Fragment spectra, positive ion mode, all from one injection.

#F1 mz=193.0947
LARGE, over 10%	103.0510 [C3H7N2O2+], 120.0795 [C8H10N+], 147.0892 [C9H11N2+]
SMALL, up to 10%	61.0381, 93.0684 [C7H9+], 94.0642, 114.0531, 130.0641, 165.1034, 193.0920
Assignment: Ion C10H13N2O2+, likely [M+H]+ of C10H12N2O2; structure open. Confidence 0.74. Eluted at 3.9 min.

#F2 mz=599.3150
LARGE, over 10%	265.2497 [C18H33O+], 317.0529, 337.2727 [C21H37O3+], 339.2877 [C21H39O3+], 414.2934, 414.3072, 432.3063, 450.3172, 563.3096
SMALL, up to 10%	155.0068, 338.2849
Assignment: Ion C27H52O12P+, likely [M+H]+ of C27H51O12P; structure open. Likely class: Glycerophospholipids. Confidence 0.80. Eluted at 3.9 min.

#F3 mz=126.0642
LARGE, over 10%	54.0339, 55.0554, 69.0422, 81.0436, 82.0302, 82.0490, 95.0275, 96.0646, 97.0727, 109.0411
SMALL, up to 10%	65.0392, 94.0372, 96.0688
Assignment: Ion C5H8N3O+, likely [M+H]+ of C5H7N3O; structure open. Eluted at 3.9 min.

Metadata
Preparation in this study: UPLC-QTOF-MS of vinegar, positive mode.
Study design: Metabolites in vinegar were profiled by UPLC-QTOF-MS.
Sample: run type: pooled QC; method: positive mode UPLC-QTOF
Study: Analysis of metabolites in vinegar using UPLC-Qtof-MS
Keywords: vinegar
Accession: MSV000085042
